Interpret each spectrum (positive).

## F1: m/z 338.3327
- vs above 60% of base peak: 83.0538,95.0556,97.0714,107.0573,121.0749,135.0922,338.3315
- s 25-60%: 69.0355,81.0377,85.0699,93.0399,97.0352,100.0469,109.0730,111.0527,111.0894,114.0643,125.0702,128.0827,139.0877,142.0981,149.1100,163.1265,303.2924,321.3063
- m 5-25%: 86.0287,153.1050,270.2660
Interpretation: Neutral losses: NH3 to 321.3063. Small ions: 135.0922 C8H11N2+. Retention 5.9 min.

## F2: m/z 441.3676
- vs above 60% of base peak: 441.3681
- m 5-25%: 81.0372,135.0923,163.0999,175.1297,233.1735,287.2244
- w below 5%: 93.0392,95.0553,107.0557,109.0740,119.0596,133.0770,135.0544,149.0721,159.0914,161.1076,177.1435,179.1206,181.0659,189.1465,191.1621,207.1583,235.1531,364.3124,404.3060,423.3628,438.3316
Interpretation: Small ions: 161.1076 C10H13N2+, 159.0914 C10H11N2+, 135.0923 C8H11N2+. Possible markers: 159.0914 (tryptophan immonium). Retention 5.5 min.

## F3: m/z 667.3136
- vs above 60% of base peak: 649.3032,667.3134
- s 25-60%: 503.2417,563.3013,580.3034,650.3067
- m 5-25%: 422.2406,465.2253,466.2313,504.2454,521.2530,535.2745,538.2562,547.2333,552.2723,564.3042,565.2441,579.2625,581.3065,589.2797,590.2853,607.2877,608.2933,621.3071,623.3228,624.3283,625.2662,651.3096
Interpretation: Best ion formula, uncertain: C38H43N4O7+. Confidence 0.55. Retention 5.7 min.
Peaks:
667.3134: precursor
649.3032: C38H41N4O6+ (H2O lost)
625.2662: C35H37N4O7+ (C3H6 lost)
623.3228: C37H43N4O5+ (CO2 lost)
621.3071: C37H41N4O5+ (CH2O2 lost)
589.2797: C36H37N4O4+ (C2H6O3 lost)
565.2441: C33H33N4O5+ (C5H10O2 lost)
547.2333: C33H31N4O4+ (C5H12O3 lost)
538.2562: C29H36N3O7+ (C9H7N lost)
503.2417: C31H35O6+ (C7H8N4O lost)
465.2253: C26H31N3O5+•

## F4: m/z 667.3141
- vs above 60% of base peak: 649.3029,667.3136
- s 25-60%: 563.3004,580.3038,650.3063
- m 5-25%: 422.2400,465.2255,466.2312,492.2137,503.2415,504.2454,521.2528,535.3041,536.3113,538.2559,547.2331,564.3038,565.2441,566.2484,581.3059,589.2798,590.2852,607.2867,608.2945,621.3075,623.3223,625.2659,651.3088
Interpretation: Best ion formula, uncertain: C38H43N4O7+. Confidence 0.55. Retention 5.7 min.
Peaks:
667.3136: precursor
649.3029: C38H41N4O6+ (H2O lost)
625.2659: C35H37N4O7+ (C3H6 lost)
623.3223: C37H43N4O5+ (CO2 lost)
621.3075: C37H41N4O5+ (CH2O2 lost)
590.2852: C33H40N3O7+ (C5H3N lost)
589.2798: C36H37N4O4+ (C2H6O3 lost)
565.2441: C33H33N4O5+ (C5H10O2 lost)
547.2331: C33H31N4O4+ (C5H12O3 lost)
538.2559: C29H36N3O7+ (C9H7N lost)
492.2137: C27H30N3O6+ (C11H13NO lost)

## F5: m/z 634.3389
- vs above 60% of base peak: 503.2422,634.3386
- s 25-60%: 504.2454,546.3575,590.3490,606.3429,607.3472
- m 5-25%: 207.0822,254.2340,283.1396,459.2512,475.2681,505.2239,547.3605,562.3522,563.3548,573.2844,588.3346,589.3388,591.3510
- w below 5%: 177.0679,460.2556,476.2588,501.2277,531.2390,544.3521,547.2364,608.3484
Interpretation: Neutral losses: CO to 606.3429, CO2 to 590.3490. Retention 5.9 min.

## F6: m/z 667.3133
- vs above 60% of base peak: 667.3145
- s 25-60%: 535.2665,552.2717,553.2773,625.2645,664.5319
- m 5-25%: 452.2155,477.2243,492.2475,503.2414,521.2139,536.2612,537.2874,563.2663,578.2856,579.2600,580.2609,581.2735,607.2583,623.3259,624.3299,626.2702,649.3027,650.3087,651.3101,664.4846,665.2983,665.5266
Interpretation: Best ion formula, uncertain: C38H43N4O7+. A better scan would help confirm this. Confidence 0.87. Retention 5.6 min.
Peaks:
667.3145: precursor
650.3087: C38H42N4O6+•
649.3027: C38H41N4O6+ (H2O lost)
625.2645: C35H37N4O7+ (C3H6 lost)
607.2583: C37H37NO7+•
579.2600: C34H35N4O5+ (C4H8O2 lost)
578.2856: C32H40N3O7+ (C6H3N lost)
563.2663: C34H35N4O4+ (C4H8O3 lost)
553.2773: C30H39N3O7+•
552.2717: C30H38N3O7+ (C8H5N lost)
536.2612: C29H36N4O6+•
535.2665: C30H37N3O6+•
521.2139: C28H31N3O7+•
492.2475: C28H34N3O5+ (C10H9NO2 lost)
477.2243: C27H31N3O5+•

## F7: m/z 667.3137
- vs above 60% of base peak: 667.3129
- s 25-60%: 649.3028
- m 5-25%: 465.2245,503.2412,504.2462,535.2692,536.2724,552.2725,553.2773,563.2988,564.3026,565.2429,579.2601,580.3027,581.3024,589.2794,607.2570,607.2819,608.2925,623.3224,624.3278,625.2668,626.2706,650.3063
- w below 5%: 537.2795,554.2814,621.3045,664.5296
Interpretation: Best ion formula, uncertain: C38H43N4O7+. Confidence 0.55. Retention 5.7 min.
Peaks:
667.3129: precursor
649.3028: C38H41N4O6+ (H2O lost)
625.2668: C35H37N4O7+ (C3H6 lost)
623.3224: C37H43N4O5+ (CO2 lost)
607.2819: C37H39N2O6+ (CH4N2O lost)
589.2794: C36H37N4O4+ (C2H6O3 lost)
581.3024: C36H41N2O5+ (C2H2N2O2 lost)
579.2601: C34H35N4O5+ (C4H8O2 lost)
565.2429: C33H33N4O5+ (C5H10O2 lost)
553.2773: C30H39N3O7+•
537.2795: C37H35N3O+•
465.2245: C26H31N3O5+•

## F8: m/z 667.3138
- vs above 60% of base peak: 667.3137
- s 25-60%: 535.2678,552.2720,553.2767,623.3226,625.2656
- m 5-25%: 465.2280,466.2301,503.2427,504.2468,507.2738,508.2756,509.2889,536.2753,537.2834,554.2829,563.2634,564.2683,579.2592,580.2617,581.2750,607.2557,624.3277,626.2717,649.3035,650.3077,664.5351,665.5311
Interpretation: Best ion formula, uncertain: C38H43N4O7+. A better scan would help confirm this. Confidence 0.89. Retention 5.6 min.
Peaks:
667.3137: precursor
650.3077: C38H42N4O6+•
649.3035: C38H41N4O6+ (H2O lost)
625.2656: C35H37N4O7+ (C3H6 lost)
623.3226: C37H43N4O5+ (CO2 lost)
607.2557: C35H35N4O6+ (C3H8O lost)
581.2750: C34H37N4O5+ (C4H6O2 lost)
579.2592: C34H35N4O5+ (C4H8O2 lost)
553.2767: C30H39N3O7+•
552.2720: C30H38N3O7+ (C8H5N lost)
536.2753: C30H38N3O6+ (C8H5NO lost)
508.2756: C36H34N3+ (C2H9NO7 lost)
466.2301: C35H30O+•

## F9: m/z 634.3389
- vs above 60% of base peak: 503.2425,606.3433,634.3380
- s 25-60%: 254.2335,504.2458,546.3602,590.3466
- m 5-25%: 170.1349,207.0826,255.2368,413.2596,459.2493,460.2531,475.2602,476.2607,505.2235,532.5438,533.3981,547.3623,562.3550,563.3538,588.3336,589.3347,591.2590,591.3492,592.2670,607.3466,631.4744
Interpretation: Neutral losses: CO to 606.3433, CO2 to 590.3466, CH2O2 to 588.3336. Retention 5.9 min.

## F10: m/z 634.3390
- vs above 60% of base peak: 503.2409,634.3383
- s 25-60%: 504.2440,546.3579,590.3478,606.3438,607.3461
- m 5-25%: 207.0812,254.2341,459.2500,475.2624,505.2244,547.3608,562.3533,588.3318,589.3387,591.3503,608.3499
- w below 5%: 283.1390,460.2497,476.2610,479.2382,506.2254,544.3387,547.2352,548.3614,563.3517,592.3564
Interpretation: Neutral losses: CO to 606.3438, CO2 to 590.3478, CH2O2 to 588.3318. Retention 5.9 min.

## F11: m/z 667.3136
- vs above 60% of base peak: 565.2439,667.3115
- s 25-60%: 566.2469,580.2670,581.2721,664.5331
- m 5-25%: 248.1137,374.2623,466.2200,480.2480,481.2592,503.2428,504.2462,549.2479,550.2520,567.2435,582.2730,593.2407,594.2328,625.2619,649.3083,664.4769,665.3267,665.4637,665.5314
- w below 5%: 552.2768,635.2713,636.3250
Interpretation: Best ion formula, uncertain: C38H43N4O7+. A better scan would help confirm this. Confidence 0.82. Retention 5.5 min.
Peaks:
667.3115: precursor
593.2407: C34H33N4O6+ (C4H10O lost)
580.2670: C34H36N4O5+•
565.2439: C33H33N4O5+ (C5H10O2 lost)
549.2479: C33H33N4O4+ (C5H10O3 lost)
480.2480: C27H34N3O5+ (C11H9NO2 lost)
248.1137: C10H18NO6+

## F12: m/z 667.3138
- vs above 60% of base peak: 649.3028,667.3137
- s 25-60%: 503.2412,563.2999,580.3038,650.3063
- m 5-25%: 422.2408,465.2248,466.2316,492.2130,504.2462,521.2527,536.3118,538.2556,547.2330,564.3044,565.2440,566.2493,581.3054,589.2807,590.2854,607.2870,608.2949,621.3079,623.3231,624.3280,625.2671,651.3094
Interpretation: Best ion formula, uncertain: C38H43N4O7+. Confidence 0.55. Retention 5.7 min.
Peaks:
667.3137: precursor
649.3028: C38H41N4O6+ (H2O lost)
625.2671: C35H37N4O7+ (C3H6 lost)
623.3231: C37H43N4O5+ (CO2 lost)
621.3079: C37H41N4O5+ (CH2O2 lost)
590.2854: C33H40N3O7+ (C5H3N lost)
589.2807: C36H37N4O4+ (C2H6O3 lost)
565.2440: C33H33N4O5+ (C5H10O2 lost)
547.2330: C33H31N4O4+ (C5H12O3 lost)
538.2556: C29H36N3O7+ (C9H7N lost)
492.2130: C27H30N3O6+ (C11H13NO lost)
465.2248: C26H31N3O5+•

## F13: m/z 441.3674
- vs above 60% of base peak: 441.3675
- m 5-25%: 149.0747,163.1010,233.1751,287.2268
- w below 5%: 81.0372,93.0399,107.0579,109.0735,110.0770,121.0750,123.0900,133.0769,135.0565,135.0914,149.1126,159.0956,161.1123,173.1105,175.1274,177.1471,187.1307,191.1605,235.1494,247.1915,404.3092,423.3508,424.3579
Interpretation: Small ions: 135.0914 C8H11N2+. Retention 5.6 min.

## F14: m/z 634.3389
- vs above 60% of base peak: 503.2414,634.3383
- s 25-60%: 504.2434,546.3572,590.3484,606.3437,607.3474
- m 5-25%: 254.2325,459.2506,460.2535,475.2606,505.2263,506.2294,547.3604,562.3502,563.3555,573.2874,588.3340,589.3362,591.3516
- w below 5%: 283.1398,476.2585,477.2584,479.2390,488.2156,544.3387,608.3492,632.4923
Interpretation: Neutral losses: CO to 606.3437, CO2 to 590.3484. Retention 5.8 min.

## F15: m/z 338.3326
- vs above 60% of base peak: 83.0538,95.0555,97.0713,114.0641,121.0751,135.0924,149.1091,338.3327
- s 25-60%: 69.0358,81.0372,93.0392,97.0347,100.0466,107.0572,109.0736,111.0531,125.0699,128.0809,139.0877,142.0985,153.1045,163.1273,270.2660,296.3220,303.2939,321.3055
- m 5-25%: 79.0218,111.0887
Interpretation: Neutral losses: NH3 to 321.3055, H2O + NH3 to 303.2939, C2H2O to 296.3220. Retention 6.0 min.

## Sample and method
Organism: Moorena bouillonii
MS platform: impact HD
Sample: setting: Saipan; shrimp association: shrimp; latitude and longitude as deposited: 15.16 N, 145.76 E; extract: dichloromethane-methanol (2:1); material: cyanobacterial biomass
Data set: Moorena bouillonii extracts
